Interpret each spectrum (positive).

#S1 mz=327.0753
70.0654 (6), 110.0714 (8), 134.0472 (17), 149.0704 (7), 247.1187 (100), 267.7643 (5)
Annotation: Tentative composition C12H15N4O5S+. Estimated probability 0.68. It comes off at 81 s.
Assigned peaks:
247.1187 = C12H15N4O2+ (loss of SO3)
149.0704 = C8H9N2O+ (loss of C4H6N2O4S)
134.0472 = C7H6N2O+•
110.0714 = C5H8N3+
70.0654 = C4H8N+

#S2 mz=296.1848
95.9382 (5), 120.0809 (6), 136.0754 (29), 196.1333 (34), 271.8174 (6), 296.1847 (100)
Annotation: Likely formula C16H25NO4 ([M+H]+, ion C16H26NO4+). Estimated probability 0.86. It comes off at 82 s.
Structure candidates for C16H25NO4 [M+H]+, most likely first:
11% CN(C(=O)OC(C)(C)C)c1ccc(O)cc1CCCCO
89% not listed
Assigned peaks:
296.1847 = precursor
196.1333 = C11H18NO2+ (loss of C5H8O2)
136.0754 = C8H10NO+ (loss of C8H16O3)
120.0809 = C8H10N+ (loss of C8H16O4)

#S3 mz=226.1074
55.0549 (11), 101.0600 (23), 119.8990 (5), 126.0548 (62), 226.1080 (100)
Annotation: Likely formula C11H15NO4 ([M+H]+, ion C11H16NO4+). Estimated probability 0.89. It comes off at 83 s.
Structure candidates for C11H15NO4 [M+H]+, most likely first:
23% Cc1c(O)c(=O)ccn1C1CCC(CO)O1
4% 5-(3-hydroxy-2-methyl-4-oxo-1-pyridinyl)pentanoic acid, Cc1c(O)c(=O)ccn1CCCCC(=O)O
73% not listed
Assigned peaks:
226.1080 = precursor
126.0548 = C6H8NO2+ (loss of C5H8O2)
101.0600 = C5H9O2+ (loss of C6H7NO2)
55.0549 = C4H7+ (loss of C7H9NO4)

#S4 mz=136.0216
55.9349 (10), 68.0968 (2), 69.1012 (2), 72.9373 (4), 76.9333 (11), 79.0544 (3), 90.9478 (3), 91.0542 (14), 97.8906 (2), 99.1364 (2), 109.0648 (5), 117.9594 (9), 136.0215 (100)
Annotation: Reads as inorganic or metal-containing ion. Estimated probability 0.80. It comes off at 86 s.

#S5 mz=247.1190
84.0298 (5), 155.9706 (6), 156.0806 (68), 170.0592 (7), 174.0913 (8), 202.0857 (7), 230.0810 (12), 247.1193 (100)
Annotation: Low-mass fragments fit 156.0806 C11H10N+. Tentative formulas, best first: C12H15N4O2+ (67% of fragment height). It comes off at 86 s.

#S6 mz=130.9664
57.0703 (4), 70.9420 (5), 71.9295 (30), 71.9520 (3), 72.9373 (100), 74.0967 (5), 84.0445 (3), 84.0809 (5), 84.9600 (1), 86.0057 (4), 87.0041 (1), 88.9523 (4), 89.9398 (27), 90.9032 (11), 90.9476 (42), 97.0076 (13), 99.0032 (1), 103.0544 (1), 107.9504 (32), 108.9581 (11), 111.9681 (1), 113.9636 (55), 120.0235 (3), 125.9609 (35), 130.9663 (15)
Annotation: Reads as inorganic or metal-containing ion. Estimated probability 0.80. It comes off at 87 s.

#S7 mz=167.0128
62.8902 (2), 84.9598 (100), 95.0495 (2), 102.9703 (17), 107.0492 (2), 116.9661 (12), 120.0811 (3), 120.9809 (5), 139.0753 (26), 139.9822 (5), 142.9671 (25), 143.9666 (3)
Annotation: Likely calcium adduct ion: CaC5H7N2O2+. Estimated probability 0.86. It comes off at 91 s.

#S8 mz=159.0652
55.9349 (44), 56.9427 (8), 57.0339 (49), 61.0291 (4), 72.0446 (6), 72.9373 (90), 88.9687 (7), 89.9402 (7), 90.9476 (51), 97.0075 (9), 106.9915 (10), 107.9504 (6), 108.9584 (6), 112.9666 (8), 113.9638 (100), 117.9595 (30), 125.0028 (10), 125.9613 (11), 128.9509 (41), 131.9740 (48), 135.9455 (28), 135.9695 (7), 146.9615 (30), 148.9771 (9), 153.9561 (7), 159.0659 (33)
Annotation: Tentative composition C7H11O4+. This scan alone may not settle the call. Some main peaks are unassigned, so the spectrum may be mixed. It comes off at 94 s.

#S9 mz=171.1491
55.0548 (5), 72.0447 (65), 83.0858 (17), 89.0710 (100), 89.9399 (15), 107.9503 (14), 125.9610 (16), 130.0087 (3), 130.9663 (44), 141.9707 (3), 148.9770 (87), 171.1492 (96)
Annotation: [M+H]+ of C9H18N2O; best candidate, uncertain: 3-Cyclohexyl-1,1-dimethylurea, CN(C)C(=O)NC1CCCCC1. Estimated probability 0.60. It comes off at 95 s.
Structure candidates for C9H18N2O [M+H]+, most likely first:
60% 3-Cyclohexyl-1,1-dimethylurea, CN(C)C(=O)NC1CCCCC1
40% not listed
Assigned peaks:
171.1492 = precursor
89.0710 = C3H9N2O+ (loss of C6H10)
83.0858 = C6H11+ (loss of C3H8N2O)
72.0447 = C3H6NO+ (loss of C6H13N)
55.0548 = C4H7+ (loss of C5H12N2O)

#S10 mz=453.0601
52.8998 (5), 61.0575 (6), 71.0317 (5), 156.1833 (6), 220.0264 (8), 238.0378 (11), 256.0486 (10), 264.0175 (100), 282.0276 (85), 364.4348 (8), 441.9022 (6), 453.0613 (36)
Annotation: Tentative formulas, best first: C18H17N2O10S+ (66% of fragment height). It comes off at 95 s.

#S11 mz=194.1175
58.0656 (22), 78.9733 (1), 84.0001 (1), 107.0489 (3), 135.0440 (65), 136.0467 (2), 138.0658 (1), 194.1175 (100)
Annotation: Likely formula C11H16NO2 ([M]+, ion C11H16NO2+). Estimated probability 0.88. It comes off at 95 s.
Structure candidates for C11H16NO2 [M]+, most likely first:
50% (4-carboxyphenyl)methyl-trimethylazanium, C[N+](C)(C)Cc1ccc(C(=O)O)cc1
6% (3-carboxyphenyl)methyl-trimethylazanium, C[N+](C)(C)Cc1cccc(C(=O)O)c1
44% not listed
Assigned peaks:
194.1175 = precursor
135.0440 = C8H7O2+ (loss of C3H9N)
107.0489 = C7H7O+ (loss of C4H9NO)
58.0656 = C3H8N+ (loss of C8H8O2)

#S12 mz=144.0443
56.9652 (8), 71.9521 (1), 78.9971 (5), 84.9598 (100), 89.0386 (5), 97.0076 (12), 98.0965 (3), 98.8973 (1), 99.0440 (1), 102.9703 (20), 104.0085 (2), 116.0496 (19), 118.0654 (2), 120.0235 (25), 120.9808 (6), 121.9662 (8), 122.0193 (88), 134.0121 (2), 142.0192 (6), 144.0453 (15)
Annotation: Tentative composition C9H6NO+. This scan alone may not settle the call. Some main peaks are unassigned, so the spectrum may be mixed. It comes off at 96 s.

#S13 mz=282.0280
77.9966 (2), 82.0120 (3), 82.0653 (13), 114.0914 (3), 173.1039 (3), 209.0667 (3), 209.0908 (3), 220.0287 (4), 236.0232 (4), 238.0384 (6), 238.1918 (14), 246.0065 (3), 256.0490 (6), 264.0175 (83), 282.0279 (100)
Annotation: Neutral losses: H2O to 264.0175. Tentative formulas, best first: C8H12NO8S+ (56% of fragment height). Top candidate: [M+H]+ of C8H11NO8S. If C8H12NO8S+: main product ions: 264.0175 C8H10NO7S+, 246.0065 C8H8NO6S+, 238.0384 C7H12NO6S+, 236.0232 C7H10NO6S+, 82.0653 C5H8N+. It comes off at 97 s.

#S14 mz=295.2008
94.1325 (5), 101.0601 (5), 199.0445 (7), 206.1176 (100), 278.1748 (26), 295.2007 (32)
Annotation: Tentative composition C16H27N2O3+. This scan alone may not settle the call. Estimated probability 0.86. It comes off at 97 s.
Assigned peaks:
295.2007 = precursor
278.1748 = C16H24NO3+ (loss of NH3)
206.1176 = C12H16NO2+ (loss of C4H11NO)
101.0601 = C5H9O2+ (loss of C11H18N2O)

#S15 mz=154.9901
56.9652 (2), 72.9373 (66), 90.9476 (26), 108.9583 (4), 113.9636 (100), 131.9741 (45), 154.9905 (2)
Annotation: Reads as inorganic or metal-containing ion. Estimated probability 0.80. It comes off at 100 s.

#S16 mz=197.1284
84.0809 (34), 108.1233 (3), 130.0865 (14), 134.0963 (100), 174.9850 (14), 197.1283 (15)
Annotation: [M+H]+ of C10H16N2O2, probably alpha-Amino-1H-pyrrole-1-hexanoic acid, NC(CCCCn1cccc1)C(=O)O. Likely class: Carboxylic acids and derivatives. Estimated probability 0.72. It comes off at 110 s.
Structure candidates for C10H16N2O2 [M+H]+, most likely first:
72% alpha-Amino-1H-pyrrole-1-hexanoic acid, NC(CCCCn1cccc1)C(=O)O
28% not listed
Assigned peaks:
197.1283 = precursor
134.0963 = C9H12N+ (loss of CH5NO2)
130.0865 = C6H12NO2+ (loss of C4H5N)
84.0809 = C5H10N+ (loss of C5H7NO2)

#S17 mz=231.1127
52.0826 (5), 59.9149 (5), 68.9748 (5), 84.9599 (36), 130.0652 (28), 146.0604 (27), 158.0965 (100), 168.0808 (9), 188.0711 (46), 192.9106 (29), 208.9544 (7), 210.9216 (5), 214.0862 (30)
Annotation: [M+H]+ of C13H14N2O2, probably Tetrahydroharman-3-carboxylic acid, CC1NC(C(=O)O)Cc2c1[nH]c1ccccc21. Likely class: Harmala alkaloids. Estimated probability 0.85. It comes off at 112 s.
Structure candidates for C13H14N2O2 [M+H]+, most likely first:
85% Tetrahydroharman-3-carboxylic acid, CC1NC(C(=O)O)Cc2c1[nH]c1ccccc21
15% not listed
Assigned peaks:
214.0862 = C13H12NO2+ (loss of NH3)
188.0711 = C11H10NO2+ (loss of C2H5N)
168.0808 = C12H10N+ (loss of CH5NO2)
158.0965 = C11H12N+ (loss of C2H3NO2)
146.0604 = C9H8NO+ (loss of C4H7NO)
130.0652 = C9H8N+ indolylmethyl (quinolinium)

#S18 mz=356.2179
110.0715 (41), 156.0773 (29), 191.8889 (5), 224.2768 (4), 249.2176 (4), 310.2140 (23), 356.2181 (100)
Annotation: Tentative composition C17H30N3O5+. This scan alone may not settle the call. Estimated probability 0.81. It comes off at 113 s.
Assigned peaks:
356.2181 = precursor
156.0773 = C6H10N3O2+
110.0715 = C5H8N3+

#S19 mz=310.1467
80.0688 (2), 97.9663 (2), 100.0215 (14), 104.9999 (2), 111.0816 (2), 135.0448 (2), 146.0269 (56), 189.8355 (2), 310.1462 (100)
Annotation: Tentative composition C16H24NO3S+. This scan alone may not settle the call. Estimated probability 0.69. It comes off at 115 s.
Structure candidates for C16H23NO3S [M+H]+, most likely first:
15% CCC(C)(C)c1ccc(OCC2NC(C(=O)O)CS2)cc1
3% Cc1ccc(C(C)(C)C)c(OCC2NC(C(=O)O)CS2)c1
82% not listed
Assigned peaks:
310.1462 = precursor
146.0269 = C5H8NO2S+ (loss of C11H16O)
100.0215 = C4H6NS+

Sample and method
Sample origin: Mus musculus
Acquired on: Q Exactive
Time: surgery
Sleep: ad libitum
Extract: methanol-water (1:1)
Strain: C57BL/6N
Material: stool
Method: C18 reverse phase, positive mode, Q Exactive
Latitude and longitude as deposited: 42.06 N, 87.67 W
Treatment: MV
Project: ONR Primary - Stool
Accession: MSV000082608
